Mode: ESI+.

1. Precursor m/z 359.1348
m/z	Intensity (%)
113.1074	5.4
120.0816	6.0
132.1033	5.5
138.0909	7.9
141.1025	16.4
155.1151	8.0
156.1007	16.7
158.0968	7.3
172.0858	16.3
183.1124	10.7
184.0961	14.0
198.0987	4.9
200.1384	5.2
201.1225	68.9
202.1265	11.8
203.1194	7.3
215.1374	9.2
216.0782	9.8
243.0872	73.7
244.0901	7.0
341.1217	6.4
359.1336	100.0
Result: Ion formula probably C17H19N4O5+. Class: Pteridines and derivatives. (p = 0.64). Elutes at 3.6 min.
Ranked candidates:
- Riboflavin, Cc1cc2nc3c(=O)[nH]c(=O)nc-3n(CC(O)C(O)C(O)CO)c2cc1C as [M+H-H2O]+ 14%
- Cc1cc2nc3c(=O)[nH]c(=O)nc-3n(CC3OCC(O)C3O)c2cc1C as [M+H]+ 4%
- Cc1cc2nc3c(O)nc(=O)n(C4CC(O)C(CO)O4)c3nc2cc1C as [M+H]+ (in silico) 4%
- not listed 78%
Annotated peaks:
- m/z 113.1074 C6H13N2+
- m/z 138.0909 C8H12NO+
- m/z 141.1025 C7H13N2O+
- m/z 156.1007 C8H14NO2+
- m/z 172.0858 C10H10N3+
- m/z 183.1124 C9H15N2O2+
- m/z 184.0961 C9H14NO3+
- m/z 243.0872 C12H11N4O2+
- m/z 341.1217 C17H17N4O4+ loss of H2O
- m/z 359.1336 precursor

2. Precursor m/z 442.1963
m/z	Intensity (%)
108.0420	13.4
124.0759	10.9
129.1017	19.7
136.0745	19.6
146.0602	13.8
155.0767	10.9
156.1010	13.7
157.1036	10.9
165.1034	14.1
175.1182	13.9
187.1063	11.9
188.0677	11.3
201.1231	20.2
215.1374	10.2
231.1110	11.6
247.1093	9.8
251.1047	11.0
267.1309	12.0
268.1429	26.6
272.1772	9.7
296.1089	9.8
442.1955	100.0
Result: Ion formula probably C23H28N3O6+. This ion alone may not settle the call. (p = 0.51). Elutes at 3.6 min.
Annotated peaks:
- m/z 124.0759 C7H10NO+
- m/z 129.1017 C6H13N2O+
- m/z 136.0745 C8H10NO+
- m/z 146.0602 C9H8NO+
- m/z 156.1010 C8H14NO2+
- m/z 187.1063 C8H15N2O3+
- m/z 201.1231 C9H17N2O3+
- m/z 215.1374 C10H19N2O3+
- m/z 231.1110 C13H15N2O2+
- m/z 247.1093 C16H13N3+•
- m/z 251.1047 C17H15O2+
- m/z 268.1429 C16H18N3O+
- m/z 442.1955 precursor

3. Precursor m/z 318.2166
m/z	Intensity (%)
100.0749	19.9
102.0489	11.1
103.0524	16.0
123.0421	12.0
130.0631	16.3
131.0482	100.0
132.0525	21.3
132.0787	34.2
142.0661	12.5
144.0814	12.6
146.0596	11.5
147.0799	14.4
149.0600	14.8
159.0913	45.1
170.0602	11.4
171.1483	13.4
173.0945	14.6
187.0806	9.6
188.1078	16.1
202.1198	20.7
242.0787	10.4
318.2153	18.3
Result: Fragments with one fitting formula: 159.0913 C10H11N2+. Often a marker: 159.0913 (tryptophan immonium); isomers are possible. Elutes at 3.6 min.

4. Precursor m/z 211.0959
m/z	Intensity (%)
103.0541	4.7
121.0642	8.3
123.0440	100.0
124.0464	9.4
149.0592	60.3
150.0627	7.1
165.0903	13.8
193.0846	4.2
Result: Tentatively O=C(O)CCCCc1cc(O)cc(O)c1 (C11H14O4, [M+H]+). (p = 0.59). Elutes at 3.7 min.
Ranked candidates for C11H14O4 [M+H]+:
- O=C(O)CCCCc1cc(O)cc(O)c1 59%
- 5-34DiHydroxyPhenylValeric acid, O=C(O)CCCCc1ccc(O)c(O)c1 6%
- not listed 35%
Annotated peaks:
- m/z 103.0541 C8H7+
- m/z 121.0642 C8H9O+ loss of C3H6O3
- m/z 123.0440 C7H7O2+ loss of C4H8O2
- m/z 149.0592 C9H9O2+ loss of C2H6O2
- m/z 165.0903 C10H13O2+ loss of CH2O2
- m/z 193.0846 C11H13O3+ loss of H2O

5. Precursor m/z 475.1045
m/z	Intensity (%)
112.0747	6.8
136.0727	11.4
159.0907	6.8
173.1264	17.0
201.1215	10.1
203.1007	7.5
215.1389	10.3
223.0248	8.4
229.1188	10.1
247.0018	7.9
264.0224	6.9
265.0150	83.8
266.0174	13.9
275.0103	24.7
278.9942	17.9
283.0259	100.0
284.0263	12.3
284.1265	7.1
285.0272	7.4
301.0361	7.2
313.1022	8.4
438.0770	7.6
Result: Fragments with one fitting formula: 159.0907 C10H11N2+. Elutes at 3.7 min.

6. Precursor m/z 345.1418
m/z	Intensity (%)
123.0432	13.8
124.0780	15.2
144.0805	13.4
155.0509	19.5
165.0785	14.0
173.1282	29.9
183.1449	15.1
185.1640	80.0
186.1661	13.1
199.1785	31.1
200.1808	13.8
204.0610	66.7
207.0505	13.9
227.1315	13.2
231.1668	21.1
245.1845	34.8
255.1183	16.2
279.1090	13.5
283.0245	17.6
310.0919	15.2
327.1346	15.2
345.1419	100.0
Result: The ion is C16H22N2NaO5+. This ion alone may not settle the call. Elutes at 3.8 min.

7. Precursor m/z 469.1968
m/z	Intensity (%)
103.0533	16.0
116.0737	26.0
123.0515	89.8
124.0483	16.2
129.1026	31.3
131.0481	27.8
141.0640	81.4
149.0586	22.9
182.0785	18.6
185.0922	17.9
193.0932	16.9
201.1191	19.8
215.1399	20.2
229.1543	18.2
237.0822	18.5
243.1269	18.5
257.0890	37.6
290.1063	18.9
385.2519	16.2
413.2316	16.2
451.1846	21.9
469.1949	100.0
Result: Neutral losses: H2O to 451.1846. Fragments with one fitting formula: 103.0533 C8H7+. Elutes at 3.8 min.

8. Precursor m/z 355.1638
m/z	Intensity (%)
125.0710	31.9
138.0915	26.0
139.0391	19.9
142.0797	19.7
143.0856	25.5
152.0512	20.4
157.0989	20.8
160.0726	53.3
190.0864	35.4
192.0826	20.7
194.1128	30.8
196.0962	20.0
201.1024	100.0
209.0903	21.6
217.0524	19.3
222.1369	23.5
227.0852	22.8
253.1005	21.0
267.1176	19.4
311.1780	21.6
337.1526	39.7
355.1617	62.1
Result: The ion is C20H23N2O4+. This scan alone may not settle the call. Elutes at 3.8 min.

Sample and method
The study covers: Homo sapiens, Rattus norvegicus
MS platform: maXis
Preparation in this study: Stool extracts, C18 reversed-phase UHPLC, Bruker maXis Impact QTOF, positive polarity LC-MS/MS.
This injection: method: C18 RP-UHPLC, positive mode, Bruker maXis Impact; material: stool
Title: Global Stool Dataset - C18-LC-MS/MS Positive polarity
